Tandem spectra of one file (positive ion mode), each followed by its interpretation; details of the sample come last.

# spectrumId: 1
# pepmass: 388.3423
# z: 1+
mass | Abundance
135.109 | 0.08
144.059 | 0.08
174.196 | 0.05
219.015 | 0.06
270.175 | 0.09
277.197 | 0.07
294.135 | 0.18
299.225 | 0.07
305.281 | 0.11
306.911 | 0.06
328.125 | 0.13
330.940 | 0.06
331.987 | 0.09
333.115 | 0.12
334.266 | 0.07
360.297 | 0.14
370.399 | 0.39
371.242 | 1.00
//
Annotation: Tentative composition C22H46NO4+. A better scan would help confirm this. Some main peaks are unassigned, so the spectrum may be mixed. Eluted at 12.3 min.

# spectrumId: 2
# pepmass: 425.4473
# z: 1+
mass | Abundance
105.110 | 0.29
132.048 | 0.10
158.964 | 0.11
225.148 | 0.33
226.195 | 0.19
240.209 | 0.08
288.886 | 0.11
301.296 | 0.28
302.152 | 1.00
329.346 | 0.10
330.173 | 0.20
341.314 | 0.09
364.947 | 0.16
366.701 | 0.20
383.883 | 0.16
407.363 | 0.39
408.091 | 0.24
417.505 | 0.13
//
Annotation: Tentative composition C27H57N2O+. A better scan would help confirm this. Some main peaks are unassigned, so the spectrum may be mixed. Eluted at 12.7 min.

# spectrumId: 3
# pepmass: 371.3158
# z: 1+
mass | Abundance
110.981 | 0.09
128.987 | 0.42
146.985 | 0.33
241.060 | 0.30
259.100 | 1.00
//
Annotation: Ion formula C22H43O4+; adduct and structure open. A better scan would help confirm this. Some main peaks are unassigned, so the spectrum may be mixed. Eluted at 12.2 min.

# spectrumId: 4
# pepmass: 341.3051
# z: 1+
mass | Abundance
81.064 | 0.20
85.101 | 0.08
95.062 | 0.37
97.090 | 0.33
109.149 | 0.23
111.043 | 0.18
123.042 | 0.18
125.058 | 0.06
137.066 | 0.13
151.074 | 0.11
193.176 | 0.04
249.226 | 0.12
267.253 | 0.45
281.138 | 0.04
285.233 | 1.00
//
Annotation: Tentative composition C21H41O3+. A better scan would help confirm this. Some main peaks are unassigned, so the spectrum may be mixed. Eluted at 12.1 min.

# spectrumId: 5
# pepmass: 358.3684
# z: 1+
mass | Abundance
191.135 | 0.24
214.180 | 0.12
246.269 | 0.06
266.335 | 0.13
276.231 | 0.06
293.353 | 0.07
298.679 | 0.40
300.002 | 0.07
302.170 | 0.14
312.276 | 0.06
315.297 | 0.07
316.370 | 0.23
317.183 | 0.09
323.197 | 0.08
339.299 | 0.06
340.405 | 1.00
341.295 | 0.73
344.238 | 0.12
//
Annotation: Tentative composition C22H48NO2+. Some main peaks are unassigned, so the spectrum may be mixed. Eluted at 12.5 min.

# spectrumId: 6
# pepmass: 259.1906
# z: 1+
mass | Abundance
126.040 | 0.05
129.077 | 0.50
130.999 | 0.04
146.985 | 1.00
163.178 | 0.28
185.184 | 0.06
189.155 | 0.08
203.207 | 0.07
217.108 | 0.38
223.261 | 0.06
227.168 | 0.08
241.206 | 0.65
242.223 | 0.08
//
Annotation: Tentative composition C14H27O4+. A better scan would help confirm this. Some main peaks are unassigned, so the spectrum may be mixed. Eluted at 12.2 min.

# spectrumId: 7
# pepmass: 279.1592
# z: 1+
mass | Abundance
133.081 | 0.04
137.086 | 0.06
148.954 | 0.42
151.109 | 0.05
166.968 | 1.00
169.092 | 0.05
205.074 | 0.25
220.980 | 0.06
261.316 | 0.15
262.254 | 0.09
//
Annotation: Ion formula C16H23O4+; adduct and structure open. A better scan would help confirm this. Some main peaks are unassigned, so the spectrum may be mixed. Eluted at 12.0 min.

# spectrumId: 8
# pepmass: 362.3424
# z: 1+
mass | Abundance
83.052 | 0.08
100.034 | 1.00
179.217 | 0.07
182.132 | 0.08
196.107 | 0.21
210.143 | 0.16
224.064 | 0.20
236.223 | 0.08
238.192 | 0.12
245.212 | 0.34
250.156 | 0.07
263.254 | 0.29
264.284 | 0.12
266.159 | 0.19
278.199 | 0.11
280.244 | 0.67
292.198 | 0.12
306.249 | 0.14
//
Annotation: Ion formula C24H44NO+; adduct and structure open. A better scan would help confirm this. Some main peaks are unassigned, so the spectrum may be mixed. Eluted at 11.8 min.

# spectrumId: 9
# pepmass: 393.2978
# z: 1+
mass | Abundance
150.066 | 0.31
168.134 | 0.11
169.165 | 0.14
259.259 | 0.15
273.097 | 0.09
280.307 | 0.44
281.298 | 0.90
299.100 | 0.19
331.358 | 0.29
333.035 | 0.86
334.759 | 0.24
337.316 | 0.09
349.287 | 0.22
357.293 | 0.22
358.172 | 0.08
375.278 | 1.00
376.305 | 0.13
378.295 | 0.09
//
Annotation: Ion formula C22H42NaO4+; adduct and structure open. This ion alone may not settle the call. Some main peaks are unassigned, so the spectrum may be mixed. Eluted at 12.3 min.

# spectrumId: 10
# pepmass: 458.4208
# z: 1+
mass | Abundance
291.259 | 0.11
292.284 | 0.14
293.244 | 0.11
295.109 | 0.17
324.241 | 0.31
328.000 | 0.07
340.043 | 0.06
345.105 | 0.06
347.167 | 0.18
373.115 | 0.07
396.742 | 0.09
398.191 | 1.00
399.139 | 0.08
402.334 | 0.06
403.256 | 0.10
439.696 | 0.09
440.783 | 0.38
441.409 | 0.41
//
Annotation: Tentative composition C27H56NO4+. A better scan would help confirm this. Some main peaks are unassigned, so the spectrum may be mixed. Eluted at 12.2 min.

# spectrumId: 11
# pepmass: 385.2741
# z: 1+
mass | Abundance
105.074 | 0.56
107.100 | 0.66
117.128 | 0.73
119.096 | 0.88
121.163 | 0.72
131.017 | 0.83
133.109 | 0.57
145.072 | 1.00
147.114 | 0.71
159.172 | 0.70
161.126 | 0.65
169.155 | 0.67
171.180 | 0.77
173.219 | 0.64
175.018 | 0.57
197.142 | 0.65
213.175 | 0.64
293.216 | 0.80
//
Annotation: Ion formula C25H37O3+; adduct and structure open. A better scan would help confirm this. Some main peaks are unassigned, so the spectrum may be mixed. Eluted at 12.5 min.

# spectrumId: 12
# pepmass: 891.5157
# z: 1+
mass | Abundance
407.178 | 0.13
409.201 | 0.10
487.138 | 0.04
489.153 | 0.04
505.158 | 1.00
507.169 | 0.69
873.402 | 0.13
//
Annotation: Tentative composition C50H77NaO10P+. A better scan would help confirm this. Eluted at 12.5 min.

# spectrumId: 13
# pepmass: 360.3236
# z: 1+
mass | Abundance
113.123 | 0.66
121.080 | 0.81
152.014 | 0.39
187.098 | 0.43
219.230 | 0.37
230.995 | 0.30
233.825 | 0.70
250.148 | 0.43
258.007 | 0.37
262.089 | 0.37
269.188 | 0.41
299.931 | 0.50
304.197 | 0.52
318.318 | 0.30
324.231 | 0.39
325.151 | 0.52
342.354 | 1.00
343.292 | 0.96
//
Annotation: Tentative composition C22H43NNaO+. This ion alone may not settle the call. Some main peaks are unassigned, so the spectrum may be mixed. Eluted at 12.8 min.

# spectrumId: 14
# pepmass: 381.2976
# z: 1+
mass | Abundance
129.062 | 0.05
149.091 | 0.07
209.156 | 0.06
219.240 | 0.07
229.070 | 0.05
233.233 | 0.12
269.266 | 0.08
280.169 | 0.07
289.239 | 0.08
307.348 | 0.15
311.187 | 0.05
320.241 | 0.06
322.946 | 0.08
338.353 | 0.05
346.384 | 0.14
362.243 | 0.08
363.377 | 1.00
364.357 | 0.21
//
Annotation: Ion formula C21H42NaO4+; adduct and structure open. This ion alone may not settle the call. Some main peaks are unassigned, so the spectrum may be mixed. Eluted at 12.1 min.

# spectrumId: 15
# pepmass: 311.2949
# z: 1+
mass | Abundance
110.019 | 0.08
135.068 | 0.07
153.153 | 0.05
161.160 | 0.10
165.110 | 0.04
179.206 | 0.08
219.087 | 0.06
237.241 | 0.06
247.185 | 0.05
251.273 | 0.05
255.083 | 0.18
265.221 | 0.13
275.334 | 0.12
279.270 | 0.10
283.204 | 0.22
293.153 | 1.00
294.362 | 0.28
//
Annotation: Tentative composition C20H39O2+. Some main peaks are unassigned, so the spectrum may be mixed. Eluted at 12.5 min.

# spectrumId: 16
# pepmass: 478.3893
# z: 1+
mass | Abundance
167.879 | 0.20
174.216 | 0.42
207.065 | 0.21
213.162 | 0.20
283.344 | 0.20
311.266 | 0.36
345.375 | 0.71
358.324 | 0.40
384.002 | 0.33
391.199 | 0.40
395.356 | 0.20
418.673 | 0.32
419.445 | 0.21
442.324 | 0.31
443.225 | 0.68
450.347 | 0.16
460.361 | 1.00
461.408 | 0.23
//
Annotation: Tentative composition C29H52NO4+. A better scan would help confirm this. Some main peaks are unassigned, so the spectrum may be mixed. Eluted at 12.0 min.

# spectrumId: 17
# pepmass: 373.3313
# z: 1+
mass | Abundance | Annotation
311.295 | 1.00 | C20H39O2+
//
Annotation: C22H45O4+; most likely C22H44O4 as [M+H]+. No structure assigned. A better scan would help confirm this. Eluted at 12.9 min.
Candidates for C22H44O4 [M+H]+, with the chance of each: 2-(2-hydroxyethoxy)ethyl octadecanoate, CCCCCCCCCCCCCCCCCC(=O)OCCOCCO 0.31 | 2-(2-hydroxyethoxy)ethyl 16-methylheptadecanoate, CC(C)CCCCCCCCCCCCCCC(=O)OCCOCCO 0.09 | not listed 0.60

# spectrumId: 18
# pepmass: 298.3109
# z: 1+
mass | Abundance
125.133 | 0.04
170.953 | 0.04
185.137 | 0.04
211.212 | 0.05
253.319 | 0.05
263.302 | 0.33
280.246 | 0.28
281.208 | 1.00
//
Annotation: Tentative composition C19H40NO+. Some main peaks are unassigned, so the spectrum may be mixed. Eluted at 12.4 min.

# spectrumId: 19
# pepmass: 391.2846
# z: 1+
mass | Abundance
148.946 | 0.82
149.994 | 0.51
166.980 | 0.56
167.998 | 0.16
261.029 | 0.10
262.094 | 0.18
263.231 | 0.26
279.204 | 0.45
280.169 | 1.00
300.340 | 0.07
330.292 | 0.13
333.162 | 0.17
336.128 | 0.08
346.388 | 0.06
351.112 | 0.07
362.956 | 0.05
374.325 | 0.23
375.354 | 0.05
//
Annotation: Tentative composition C24H39O4+. Some main peaks are unassigned, so the spectrum may be mixed. Eluted at 12.4 min.

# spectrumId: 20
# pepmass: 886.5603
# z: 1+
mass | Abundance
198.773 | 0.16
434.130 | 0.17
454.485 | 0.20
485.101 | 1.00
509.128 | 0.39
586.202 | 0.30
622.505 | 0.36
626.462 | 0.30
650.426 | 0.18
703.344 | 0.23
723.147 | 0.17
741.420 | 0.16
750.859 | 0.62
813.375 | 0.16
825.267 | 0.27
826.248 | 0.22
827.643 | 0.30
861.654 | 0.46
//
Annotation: Tentative composition C50H81NO10P+. This ion alone may not settle the call. Eluted at 12.5 min.

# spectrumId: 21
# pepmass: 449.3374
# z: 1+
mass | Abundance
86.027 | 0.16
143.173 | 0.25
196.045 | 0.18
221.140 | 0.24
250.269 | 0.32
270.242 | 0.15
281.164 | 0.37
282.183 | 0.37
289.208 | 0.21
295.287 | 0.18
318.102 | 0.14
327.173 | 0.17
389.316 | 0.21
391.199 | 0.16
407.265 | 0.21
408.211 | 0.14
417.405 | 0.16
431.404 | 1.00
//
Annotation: Tentative composition C26H45N2O4+. A better scan would help confirm this. Some main peaks are unassigned, so the spectrum may be mixed. Eluted at 12.0 min.

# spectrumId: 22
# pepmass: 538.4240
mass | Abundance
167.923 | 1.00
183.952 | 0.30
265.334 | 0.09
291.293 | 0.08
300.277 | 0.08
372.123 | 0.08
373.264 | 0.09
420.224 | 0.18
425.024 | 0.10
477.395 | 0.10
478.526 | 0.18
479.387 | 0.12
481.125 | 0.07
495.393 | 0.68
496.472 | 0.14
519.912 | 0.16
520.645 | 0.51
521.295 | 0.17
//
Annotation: Ion formula C28H61NO6P+; adduct and structure open. A better scan would help confirm this. Some main peaks are unassigned, so the spectrum may be mixed. Eluted at 12.6 min.

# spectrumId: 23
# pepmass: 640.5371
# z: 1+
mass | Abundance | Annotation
97.101 | 0.11 | C7H13+
99.117 | 0.05 | C7H15+
110.034 | 0.05 | 
117.091 | 0.08 | C6H13O2+
133.086 | 1.00 | 
157.193 | 0.05 | 
177.113 | 0.36 | 
178.151 | 0.05 | 
183.947 | 0.05 | 
231.194 | 0.04 | 
316.132 | 0.05 | 
339.342 | 0.05 | 
389.157 | 0.05 | 
420.710 | 0.05 | 
533.638 | 0.05 | 
576.379 | 0.05 | 
//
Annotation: [M+NH4]+ of C34H70O9; a weak lead is CCCCCCCCCCCCCCCCCCOCCOCCOCCOCCOCCOCCOCCOCCO or something close to it. Class: Organooxygen compounds. Eluted at 12.9 min.
Candidates for C34H70O9 [M+NH4]+, with the chance of each: CCCCCCCCCCCCCCCCCCOCCOCCOCCOCCOCCOCCOCCOCCO 0.64 | not listed 0.36

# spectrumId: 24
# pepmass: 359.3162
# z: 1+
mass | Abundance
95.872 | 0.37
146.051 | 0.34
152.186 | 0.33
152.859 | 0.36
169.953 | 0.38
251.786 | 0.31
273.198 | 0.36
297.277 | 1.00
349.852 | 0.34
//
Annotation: Ion formula C21H43O4+; adduct and structure open. A better scan would help confirm this. Eluted at 11.8 min.

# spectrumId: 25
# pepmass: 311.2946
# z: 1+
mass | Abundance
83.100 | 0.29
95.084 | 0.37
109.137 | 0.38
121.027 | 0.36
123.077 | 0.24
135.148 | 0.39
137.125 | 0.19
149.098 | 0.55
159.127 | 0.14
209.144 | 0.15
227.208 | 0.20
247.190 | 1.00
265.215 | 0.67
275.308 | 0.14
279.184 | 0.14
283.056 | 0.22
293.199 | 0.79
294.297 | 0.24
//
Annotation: Tentative composition C20H39O2+. Some main peaks are unassigned, so the spectrum may be mixed. Eluted at 12.9 min.

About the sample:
Organism or sample type: Homo sapiens
Instrument: LTQ Orbitrap Velos
This injection: material: cells; strain: HEK293T-ACE2; treatment: SARS-CoV-2 infection (USA-WA1/2020)
Project: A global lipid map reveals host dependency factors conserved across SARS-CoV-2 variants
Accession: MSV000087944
